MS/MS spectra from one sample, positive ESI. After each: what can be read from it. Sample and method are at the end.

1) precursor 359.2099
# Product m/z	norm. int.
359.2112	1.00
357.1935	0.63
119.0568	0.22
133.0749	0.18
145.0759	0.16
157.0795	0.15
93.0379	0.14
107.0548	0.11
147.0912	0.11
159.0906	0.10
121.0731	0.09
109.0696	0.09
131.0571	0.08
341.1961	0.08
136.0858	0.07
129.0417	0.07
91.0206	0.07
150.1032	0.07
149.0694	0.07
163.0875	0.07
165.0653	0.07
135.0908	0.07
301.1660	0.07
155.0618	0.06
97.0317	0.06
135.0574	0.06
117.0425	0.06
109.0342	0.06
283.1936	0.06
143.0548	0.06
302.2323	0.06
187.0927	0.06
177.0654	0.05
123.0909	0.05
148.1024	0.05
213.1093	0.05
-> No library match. No formula scored well. RT = 3.0 min

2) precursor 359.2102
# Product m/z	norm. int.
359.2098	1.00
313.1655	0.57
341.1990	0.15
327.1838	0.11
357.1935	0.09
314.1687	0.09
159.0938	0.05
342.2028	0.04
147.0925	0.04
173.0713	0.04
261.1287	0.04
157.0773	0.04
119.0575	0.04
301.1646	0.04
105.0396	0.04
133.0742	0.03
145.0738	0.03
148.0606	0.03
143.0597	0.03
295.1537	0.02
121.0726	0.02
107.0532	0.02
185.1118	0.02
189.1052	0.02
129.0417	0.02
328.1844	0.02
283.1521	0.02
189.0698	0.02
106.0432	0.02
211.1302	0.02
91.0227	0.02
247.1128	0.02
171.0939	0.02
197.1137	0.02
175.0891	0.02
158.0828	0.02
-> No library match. No formula scored well. Losses from the precursor: H2O to 341.1990, CH4O to 327.1838. RT = 3.2 min

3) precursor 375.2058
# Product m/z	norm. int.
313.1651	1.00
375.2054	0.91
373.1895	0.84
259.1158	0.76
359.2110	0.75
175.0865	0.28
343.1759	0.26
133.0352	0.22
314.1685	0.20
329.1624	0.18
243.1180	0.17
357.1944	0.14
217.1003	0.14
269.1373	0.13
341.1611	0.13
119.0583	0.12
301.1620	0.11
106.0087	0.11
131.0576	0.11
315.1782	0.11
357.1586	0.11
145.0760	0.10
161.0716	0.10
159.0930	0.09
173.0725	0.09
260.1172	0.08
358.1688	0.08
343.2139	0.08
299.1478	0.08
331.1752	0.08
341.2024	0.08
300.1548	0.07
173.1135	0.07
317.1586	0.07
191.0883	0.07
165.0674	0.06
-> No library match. No formula scored well. Losses from the precursor: H2O to 357.1944, C2H6O to 329.1624. RT = 3.1 min

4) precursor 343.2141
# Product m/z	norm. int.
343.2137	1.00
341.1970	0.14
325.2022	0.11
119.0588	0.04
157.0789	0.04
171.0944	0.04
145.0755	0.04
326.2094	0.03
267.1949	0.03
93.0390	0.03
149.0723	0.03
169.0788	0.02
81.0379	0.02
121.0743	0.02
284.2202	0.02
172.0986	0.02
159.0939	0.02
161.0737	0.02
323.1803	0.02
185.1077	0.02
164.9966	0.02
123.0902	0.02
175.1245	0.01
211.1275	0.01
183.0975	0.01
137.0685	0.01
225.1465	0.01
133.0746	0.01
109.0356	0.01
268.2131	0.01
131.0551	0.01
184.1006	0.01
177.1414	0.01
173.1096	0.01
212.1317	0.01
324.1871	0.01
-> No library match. Ranked ion formulas (unconfirmed): C19H27N4O2+ (39% of fragment height). Losses from the precursor: H2O to 325.2022. RT = 2.9 min

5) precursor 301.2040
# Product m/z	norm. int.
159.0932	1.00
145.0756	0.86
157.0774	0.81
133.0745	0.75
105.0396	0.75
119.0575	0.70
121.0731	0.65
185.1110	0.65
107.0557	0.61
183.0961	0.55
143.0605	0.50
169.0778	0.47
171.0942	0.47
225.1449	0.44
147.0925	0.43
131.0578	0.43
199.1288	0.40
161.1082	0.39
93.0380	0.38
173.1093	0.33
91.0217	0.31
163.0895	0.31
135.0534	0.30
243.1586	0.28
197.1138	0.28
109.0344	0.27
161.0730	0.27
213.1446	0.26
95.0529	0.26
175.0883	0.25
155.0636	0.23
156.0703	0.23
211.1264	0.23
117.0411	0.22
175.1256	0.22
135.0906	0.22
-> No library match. No formula scored well. Fragments with one fitting formula: 143.0605 C9H7N2+. RT = 3.2 min

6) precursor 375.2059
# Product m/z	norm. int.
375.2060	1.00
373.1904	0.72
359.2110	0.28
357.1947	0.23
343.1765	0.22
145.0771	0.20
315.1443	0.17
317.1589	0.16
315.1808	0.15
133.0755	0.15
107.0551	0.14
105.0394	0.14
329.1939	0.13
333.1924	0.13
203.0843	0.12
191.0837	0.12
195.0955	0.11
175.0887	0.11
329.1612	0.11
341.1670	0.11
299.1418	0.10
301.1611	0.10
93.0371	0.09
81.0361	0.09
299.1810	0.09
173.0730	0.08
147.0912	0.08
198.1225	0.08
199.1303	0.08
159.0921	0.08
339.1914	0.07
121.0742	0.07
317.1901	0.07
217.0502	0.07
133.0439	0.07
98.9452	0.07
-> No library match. No formula scored well. Losses from the precursor: H2O to 357.1947. Fragments with one fitting formula: 133.0755 C8H9N2+. RT = 2.9 min

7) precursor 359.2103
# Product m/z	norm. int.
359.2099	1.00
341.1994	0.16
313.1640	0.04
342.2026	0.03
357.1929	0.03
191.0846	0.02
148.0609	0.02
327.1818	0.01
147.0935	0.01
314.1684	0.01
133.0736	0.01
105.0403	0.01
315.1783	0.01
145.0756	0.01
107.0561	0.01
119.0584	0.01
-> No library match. Ranked ion formulas (unconfirmed): C17H32N2O4P+ (48% of fragment height). Losses from the precursor: H2O to 341.1994. RT = 3.2 min

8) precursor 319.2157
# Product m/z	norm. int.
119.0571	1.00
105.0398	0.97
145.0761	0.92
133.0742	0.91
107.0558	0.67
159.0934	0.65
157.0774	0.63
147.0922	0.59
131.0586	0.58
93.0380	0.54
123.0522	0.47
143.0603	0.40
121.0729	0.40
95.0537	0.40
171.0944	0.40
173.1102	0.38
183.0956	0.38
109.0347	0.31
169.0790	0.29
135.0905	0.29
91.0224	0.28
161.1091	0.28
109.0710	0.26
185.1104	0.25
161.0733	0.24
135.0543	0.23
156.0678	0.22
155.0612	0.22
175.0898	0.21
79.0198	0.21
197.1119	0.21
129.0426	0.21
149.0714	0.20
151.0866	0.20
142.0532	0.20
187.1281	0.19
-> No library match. No formula scored well. Fragments with one fitting formula: 143.0603 C9H7N2+. RT = 3.2 min

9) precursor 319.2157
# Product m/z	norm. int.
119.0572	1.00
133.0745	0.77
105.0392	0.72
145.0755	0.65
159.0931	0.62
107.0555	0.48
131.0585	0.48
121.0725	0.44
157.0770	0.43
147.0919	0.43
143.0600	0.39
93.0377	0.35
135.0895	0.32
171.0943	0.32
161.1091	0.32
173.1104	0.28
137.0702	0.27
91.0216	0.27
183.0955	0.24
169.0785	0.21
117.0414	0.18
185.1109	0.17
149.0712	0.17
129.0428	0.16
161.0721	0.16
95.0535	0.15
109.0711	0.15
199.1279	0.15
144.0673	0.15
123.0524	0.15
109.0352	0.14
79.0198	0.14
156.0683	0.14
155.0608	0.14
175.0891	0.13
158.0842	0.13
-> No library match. No formula scored well. Fragments with one fitting formula: 155.0608 C10H7N2+, 143.0600 C9H7N2+. RT = 3.1 min

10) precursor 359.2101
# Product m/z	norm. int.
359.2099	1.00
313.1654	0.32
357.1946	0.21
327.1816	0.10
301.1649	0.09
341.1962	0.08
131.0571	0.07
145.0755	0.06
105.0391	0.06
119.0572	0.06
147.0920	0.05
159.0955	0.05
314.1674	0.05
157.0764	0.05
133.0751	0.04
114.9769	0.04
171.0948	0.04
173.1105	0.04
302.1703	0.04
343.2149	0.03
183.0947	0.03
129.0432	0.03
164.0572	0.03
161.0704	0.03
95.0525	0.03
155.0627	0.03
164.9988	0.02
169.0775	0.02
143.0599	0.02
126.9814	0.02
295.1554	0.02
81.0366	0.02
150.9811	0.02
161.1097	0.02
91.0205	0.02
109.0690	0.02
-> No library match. No formula scored well. Fragments with one fitting formula: 157.0764 C10H9N2+, 143.0599 C9H7N2+. RT = 3.1 min

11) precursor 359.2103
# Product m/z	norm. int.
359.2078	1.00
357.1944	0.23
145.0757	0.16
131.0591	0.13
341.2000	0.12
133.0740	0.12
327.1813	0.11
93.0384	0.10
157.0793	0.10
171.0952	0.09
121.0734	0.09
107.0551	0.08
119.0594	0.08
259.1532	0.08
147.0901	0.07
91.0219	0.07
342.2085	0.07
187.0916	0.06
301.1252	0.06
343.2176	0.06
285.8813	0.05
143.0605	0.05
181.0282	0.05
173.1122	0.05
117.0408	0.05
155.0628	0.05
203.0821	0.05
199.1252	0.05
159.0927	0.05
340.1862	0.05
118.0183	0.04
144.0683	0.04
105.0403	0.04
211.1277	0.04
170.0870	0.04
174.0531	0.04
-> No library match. No formula scored well. Losses from the precursor: H2O to 341.2000. Fragments with one fitting formula: 143.0605 C9H7N2+. RT = 3.0 min

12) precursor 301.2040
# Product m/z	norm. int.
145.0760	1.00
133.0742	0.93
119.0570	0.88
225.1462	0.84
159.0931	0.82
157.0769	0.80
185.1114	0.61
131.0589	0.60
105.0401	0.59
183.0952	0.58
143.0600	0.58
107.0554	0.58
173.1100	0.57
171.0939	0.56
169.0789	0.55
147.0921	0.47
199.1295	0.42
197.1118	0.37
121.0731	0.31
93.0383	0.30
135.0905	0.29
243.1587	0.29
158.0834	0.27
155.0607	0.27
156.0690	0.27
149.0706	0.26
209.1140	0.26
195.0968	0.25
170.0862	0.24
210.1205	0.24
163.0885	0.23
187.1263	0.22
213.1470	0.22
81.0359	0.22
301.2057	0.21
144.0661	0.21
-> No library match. No formula scored well. Fragments with one fitting formula: 155.0607 C10H7N2+. RT = 3.2 min

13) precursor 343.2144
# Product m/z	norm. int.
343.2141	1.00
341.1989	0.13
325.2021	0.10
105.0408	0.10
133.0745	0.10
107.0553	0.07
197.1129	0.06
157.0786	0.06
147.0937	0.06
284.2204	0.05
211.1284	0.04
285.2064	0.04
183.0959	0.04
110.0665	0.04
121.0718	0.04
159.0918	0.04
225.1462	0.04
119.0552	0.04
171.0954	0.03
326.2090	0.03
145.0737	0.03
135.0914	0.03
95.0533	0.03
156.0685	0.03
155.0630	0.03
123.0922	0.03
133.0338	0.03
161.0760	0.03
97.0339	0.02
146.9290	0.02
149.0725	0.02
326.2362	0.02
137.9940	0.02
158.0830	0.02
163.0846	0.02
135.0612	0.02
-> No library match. No formula scored well. Losses from the precursor: H2O to 325.2021. Fragments with one fitting formula: 135.0914 C8H11N2+, 123.0922 C7H11N2+. RT = 3.1 min

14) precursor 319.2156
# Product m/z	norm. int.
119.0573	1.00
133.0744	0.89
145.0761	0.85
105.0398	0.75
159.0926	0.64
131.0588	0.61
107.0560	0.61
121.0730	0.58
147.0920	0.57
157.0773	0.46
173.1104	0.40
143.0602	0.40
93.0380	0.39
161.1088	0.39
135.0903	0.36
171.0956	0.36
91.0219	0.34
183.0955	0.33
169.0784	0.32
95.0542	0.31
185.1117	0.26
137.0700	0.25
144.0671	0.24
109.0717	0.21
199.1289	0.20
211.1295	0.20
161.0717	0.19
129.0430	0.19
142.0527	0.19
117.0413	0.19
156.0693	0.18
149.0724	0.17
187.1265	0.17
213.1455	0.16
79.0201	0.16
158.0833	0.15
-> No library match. No formula scored well. Fragments with one fitting formula: 143.0602 C9H7N2+. RT = 3.1 min

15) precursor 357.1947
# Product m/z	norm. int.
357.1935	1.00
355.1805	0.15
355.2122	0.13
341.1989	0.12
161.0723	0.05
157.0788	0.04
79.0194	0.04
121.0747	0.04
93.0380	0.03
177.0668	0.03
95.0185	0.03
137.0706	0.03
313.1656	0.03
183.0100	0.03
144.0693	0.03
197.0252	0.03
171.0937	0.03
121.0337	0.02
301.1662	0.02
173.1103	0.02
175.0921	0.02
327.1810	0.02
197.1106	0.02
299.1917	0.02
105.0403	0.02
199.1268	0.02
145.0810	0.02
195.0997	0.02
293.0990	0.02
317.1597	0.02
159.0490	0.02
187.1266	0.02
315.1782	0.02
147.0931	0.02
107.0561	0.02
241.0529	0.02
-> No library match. No formula scored well. Fragments with one fitting formula: 137.0706 C7H9N2O+. RT = 2.9 min

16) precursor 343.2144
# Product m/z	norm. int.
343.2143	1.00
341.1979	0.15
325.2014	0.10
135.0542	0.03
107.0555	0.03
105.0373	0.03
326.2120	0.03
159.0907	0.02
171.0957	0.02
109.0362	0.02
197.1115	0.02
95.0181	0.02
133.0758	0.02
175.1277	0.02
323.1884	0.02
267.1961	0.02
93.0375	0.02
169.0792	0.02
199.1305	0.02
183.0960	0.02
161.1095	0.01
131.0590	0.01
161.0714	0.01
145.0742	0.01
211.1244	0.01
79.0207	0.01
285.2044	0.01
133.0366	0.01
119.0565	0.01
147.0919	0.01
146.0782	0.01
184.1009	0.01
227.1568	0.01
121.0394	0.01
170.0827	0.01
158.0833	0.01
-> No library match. No formula scored well. Fragments with one fitting formula: 133.0758 C8H9N2+. RT = 2.9 min

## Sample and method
Organism: Sarcophyton trocheliophorum
Acquired on: maXis
Preparation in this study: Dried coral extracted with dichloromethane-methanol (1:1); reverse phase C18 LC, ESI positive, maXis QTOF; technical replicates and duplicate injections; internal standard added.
Latitude and longitude as deposited: 7.31 N, 134.52 E
Extract: dichloromethane-methanol (1:1)
Setting: KB Channel
Material: soft coral crude extract
Method: C18 reverse phase, ESI positive, maXis
Title: Sarcophyton coral samples from Palau
